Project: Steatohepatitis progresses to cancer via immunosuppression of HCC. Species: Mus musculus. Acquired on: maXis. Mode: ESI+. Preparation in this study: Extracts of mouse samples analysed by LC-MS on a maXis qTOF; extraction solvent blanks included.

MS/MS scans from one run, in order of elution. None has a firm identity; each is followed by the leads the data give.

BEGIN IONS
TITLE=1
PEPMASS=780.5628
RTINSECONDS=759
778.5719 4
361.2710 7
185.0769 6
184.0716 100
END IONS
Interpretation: Tentative composition C45H81NO7P+.

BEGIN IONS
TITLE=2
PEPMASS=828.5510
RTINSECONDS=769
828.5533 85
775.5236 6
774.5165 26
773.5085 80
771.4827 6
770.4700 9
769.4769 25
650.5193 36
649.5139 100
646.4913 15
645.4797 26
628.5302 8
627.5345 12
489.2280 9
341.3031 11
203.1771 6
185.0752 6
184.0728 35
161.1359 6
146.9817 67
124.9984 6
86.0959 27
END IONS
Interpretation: Tentative composition C46H80NNaO8P+. Estimated probability 0.53.
Peaks:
m/z 86.0959 C5H12N+
m/z 146.9817 C2H5NaO4P+
m/z 341.3031 C21H41O3+
m/z 769.4769 C43H71NaO8P+ (loss of C3H9N)
m/z 770.4700 C42H70NNaO8P+ (loss of C4H10)
m/z 828.5533 C46H80NNaO8P+ (precursor)

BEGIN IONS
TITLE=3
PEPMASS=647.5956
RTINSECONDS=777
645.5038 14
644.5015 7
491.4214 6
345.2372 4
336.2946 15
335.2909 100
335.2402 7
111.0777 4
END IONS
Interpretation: Tentative composition C40H80NaO4+. Another ion of the same compound would help confirm this. Estimated probability 0.72.
Peaks:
m/z 111.0777 C5H12NaO+

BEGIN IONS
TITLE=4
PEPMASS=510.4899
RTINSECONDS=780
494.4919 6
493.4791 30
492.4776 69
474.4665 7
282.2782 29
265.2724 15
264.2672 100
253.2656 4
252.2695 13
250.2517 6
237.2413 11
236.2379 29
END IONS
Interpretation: A weak lead: Cer 32:1;O2, C32H63NO3, [M+H]+. Estimated probability 0.56.
Peaks:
m/z 236.2379 C16H30N+
m/z 250.2517 C17H32N+
m/z 252.2695 C17H34N+
m/z 264.2672 C18H34N+
m/z 282.2782 C18H36NO+
m/z 474.4665 C32H60NO+ (loss of 2 H2O)
m/z 492.4776 C32H62NO2+ (loss of H2O)

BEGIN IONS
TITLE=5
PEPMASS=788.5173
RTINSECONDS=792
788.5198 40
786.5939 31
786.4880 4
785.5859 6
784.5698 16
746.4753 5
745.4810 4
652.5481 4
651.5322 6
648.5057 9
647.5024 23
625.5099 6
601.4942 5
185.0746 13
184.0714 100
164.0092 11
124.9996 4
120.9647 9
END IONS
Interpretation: Tentative composition C45H75NO8P+. Estimated probability 0.53.
Peaks:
m/z 124.9996 C2H6O4P+
m/z 164.0092 C4H7NO4P+
m/z 184.0714 C5H15NO4P+
m/z 647.5024 C43H67O4+ (loss of C2H8NO4P)
m/z 651.5322 C43H71O4+ (loss of C2H4NO4P)
m/z 745.4810 C43H70O8P+ (loss of C2H5N)
m/z 746.4753 C42H69NO8P+ (loss of C3H6)
m/z 788.5198 C45H75NO8P+ (precursor)

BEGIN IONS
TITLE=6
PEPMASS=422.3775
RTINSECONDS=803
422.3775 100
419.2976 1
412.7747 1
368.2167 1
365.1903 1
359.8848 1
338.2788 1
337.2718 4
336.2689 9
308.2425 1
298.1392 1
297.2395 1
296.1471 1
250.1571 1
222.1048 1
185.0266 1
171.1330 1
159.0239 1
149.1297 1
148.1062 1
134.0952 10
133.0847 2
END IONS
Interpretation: Tentative composition C30H48N+.

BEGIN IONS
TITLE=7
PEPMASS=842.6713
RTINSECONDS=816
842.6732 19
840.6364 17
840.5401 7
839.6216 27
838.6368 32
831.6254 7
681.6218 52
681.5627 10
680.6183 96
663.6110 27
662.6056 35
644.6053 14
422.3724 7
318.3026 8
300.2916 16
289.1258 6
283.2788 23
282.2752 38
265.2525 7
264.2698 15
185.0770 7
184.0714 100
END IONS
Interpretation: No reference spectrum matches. No confident formula. Losses from the precursor: C6H10O5 to 680.6183, C6H12O6 to 662.6056.

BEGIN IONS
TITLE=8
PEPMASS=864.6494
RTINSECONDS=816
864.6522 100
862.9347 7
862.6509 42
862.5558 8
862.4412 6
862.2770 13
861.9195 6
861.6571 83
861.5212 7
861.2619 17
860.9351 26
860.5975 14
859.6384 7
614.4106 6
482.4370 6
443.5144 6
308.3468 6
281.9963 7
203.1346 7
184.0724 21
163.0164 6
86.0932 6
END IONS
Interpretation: Tentative composition C50H91NO8P+. Some main peaks are unassigned, so the spectrum may be mixed.

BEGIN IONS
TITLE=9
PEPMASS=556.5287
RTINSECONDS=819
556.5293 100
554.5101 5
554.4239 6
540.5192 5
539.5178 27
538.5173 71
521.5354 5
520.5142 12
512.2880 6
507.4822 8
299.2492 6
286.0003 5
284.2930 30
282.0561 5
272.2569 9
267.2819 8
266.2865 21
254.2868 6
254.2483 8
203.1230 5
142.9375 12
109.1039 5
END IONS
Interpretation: A weak lead: Cer 34:0;O3, C34H69NO4, [M+H]+. Estimated probability 0.58.
Peaks:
m/z 254.2483 C16H32NO+
m/z 272.2569 C16H34NO2+
m/z 284.2930 C18H38NO+
m/z 538.5173 C34H68NO3+ (loss of H2O)
m/z 556.5293 C34H70NO4+ (precursor)

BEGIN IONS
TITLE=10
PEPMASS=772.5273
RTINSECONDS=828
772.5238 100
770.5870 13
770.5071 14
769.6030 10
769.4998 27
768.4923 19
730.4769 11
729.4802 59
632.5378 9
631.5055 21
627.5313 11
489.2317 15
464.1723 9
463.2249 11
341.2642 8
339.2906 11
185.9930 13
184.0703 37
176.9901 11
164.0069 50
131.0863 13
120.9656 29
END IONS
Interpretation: Tentative composition C43H76NNaO7P+. Another ion of the same compound would help confirm this. Estimated probability 0.70.
Peaks:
m/z 131.0863 C10H11+
m/z 164.0069 C2H8NNaO4P+
m/z 463.2249 C25H36O6P+
m/z 489.2317 C25H39NaO6P+
m/z 729.4802 C41H71NaO7P+ (loss of C2H5N)
m/z 730.4769 C40H70NNaO7P+ (loss of C3H6)
m/z 772.5238 C43H76NNaO7P+ (precursor)

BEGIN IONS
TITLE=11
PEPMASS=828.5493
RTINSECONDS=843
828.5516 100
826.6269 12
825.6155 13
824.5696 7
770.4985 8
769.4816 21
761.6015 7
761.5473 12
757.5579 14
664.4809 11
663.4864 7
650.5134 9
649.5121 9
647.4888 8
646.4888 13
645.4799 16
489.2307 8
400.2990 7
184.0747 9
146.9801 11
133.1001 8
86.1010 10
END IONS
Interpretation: Ion formula C46H80NNaO8P+; adduct and structure open. This scan alone may not settle the call. Estimated probability 0.96.
Peaks:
m/z 133.1001 C10H13+
m/z 146.9801 C2H5NaO4P+
m/z 184.0747 C12H10NO+
m/z 769.4816 C43H71NaO8P+ (loss of C3H9N)
m/z 770.4985 C43H74NNaO7P+ (loss of C3H6O)

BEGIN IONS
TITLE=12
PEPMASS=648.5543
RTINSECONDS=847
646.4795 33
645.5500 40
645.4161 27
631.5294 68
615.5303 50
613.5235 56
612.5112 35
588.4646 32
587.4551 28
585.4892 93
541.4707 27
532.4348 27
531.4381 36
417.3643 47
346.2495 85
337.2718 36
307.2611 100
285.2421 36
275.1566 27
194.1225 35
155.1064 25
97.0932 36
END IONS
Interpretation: Tentative composition C40H74NO5+.

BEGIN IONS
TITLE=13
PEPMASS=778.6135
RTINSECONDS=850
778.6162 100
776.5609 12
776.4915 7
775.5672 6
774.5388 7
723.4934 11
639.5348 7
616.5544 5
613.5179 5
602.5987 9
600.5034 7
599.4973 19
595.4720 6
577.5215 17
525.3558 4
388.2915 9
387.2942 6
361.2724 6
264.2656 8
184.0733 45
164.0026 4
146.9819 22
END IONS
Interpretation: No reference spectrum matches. No confident formula. Losses from the precursor: C6H10O5 to 616.5544.

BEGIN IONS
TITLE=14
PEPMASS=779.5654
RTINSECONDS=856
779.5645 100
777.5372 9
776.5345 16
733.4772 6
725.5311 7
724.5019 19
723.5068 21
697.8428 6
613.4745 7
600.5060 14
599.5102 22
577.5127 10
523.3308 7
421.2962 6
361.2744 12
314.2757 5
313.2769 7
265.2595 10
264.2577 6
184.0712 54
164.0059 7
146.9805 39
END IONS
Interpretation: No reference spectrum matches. No confident formula. Losses from the precursor: 3 H2O to 725.5311, C4H8 to 723.5068.

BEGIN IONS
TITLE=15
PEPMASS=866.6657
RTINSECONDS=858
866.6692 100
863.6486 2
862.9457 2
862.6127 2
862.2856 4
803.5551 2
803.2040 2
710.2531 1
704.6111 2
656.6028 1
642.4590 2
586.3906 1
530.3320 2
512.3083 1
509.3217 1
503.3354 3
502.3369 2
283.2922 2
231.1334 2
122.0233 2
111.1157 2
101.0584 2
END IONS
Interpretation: Tentative composition C48H93NNaO10+. Another ion of the same compound would help confirm this. Estimated probability 0.87.
Peaks:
m/z 101.0584 C5H9O2+
m/z 111.1157 C8H15+
m/z 122.0233 C6H4NO2+
m/z 231.1334 C13H20NaO2+
m/z 642.4590 C35H64NO9+
m/z 704.6111 C42H83NNaO5+ (loss of C6H10O5)
m/z 866.6692 C48H93NNaO10+ (precursor)

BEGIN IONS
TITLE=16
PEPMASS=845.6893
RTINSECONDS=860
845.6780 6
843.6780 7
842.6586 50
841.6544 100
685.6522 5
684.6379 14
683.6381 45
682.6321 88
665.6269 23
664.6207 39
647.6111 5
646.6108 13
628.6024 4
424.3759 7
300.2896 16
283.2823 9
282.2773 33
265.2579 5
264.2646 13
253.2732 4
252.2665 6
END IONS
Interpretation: Tentative composition C48H94NO10+. What was isolated is the M+1 isotope of that ion. Estimated probability 0.82.

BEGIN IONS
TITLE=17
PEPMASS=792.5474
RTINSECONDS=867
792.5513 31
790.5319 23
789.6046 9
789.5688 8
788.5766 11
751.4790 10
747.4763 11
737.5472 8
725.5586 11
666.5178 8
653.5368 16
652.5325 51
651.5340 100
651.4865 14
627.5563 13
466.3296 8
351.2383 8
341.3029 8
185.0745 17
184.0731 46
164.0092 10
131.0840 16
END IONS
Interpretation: Tentative composition C45H79NO8P+. Estimated probability 0.85.
Peaks:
m/z 131.0840 C10H11+
m/z 164.0092 C4H7NO4P+
m/z 341.3029 C21H41O3+
m/z 651.5340 C43H71O4+ (loss of C2H8NO4P)
m/z 666.5178 C39H73NO5P+ (loss of C6H6O3)
m/z 737.5472 C43H78O7P+ (loss of C2HNO)
m/z 792.5513 C45H79NO8P+ (precursor)

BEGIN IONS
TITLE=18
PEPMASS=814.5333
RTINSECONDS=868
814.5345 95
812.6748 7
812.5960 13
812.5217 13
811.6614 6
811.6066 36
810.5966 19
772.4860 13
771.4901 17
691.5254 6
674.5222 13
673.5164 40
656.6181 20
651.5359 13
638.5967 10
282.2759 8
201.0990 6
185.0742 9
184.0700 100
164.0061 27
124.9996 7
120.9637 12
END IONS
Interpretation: Tentative composition C45H78NNaO8P+. Estimated probability 0.58.
Peaks:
m/z 164.0061 C2H8NNaO4P+
m/z 282.2759 C18H36NO+
m/z 651.5359 C43H71O4+ (loss of C2H7NNaO4P)
m/z 771.4901 C43H73NaO8P+ (loss of C2H5N)
m/z 772.4860 C42H72NNaO8P+ (loss of C3H6)
m/z 814.5345 C45H78NNaO8P+ (precursor)

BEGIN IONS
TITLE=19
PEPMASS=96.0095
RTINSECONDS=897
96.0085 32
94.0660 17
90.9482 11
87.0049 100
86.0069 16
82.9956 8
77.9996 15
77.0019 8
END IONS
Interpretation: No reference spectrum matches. No confident formula. Losses from the precursor: H2O to 77.9996.

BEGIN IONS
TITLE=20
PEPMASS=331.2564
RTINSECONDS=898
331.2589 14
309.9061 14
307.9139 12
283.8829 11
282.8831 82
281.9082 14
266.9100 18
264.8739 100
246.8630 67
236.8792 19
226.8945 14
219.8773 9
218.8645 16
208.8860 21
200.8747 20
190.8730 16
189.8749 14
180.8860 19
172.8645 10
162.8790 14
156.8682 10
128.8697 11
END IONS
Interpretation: Tentative composition C20H36NaO2+. Another ion of the same compound would help confirm this. Some main peaks are unassigned, so the spectrum may be mixed.

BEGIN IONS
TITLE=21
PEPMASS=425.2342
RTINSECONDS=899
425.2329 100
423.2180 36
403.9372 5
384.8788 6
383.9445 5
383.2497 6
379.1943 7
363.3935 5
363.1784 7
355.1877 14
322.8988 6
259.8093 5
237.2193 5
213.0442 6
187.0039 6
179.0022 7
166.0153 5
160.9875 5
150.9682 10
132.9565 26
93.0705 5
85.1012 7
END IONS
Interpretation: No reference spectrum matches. No confident formula. Losses from the precursor: C2H6O to 379.1943. Fragments with one fitting formula: 93.0705 C7H9+, 85.1012 C6H13+.

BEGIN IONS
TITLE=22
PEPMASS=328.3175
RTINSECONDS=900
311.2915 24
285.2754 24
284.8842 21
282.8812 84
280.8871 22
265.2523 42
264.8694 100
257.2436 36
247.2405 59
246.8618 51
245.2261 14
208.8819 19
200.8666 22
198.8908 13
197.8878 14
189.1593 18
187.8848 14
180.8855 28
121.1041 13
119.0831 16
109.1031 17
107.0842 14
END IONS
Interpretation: Tentative composition C20H42NO2+. This scan alone may not settle the call. Some main peaks are unassigned, so the spectrum may be mixed.
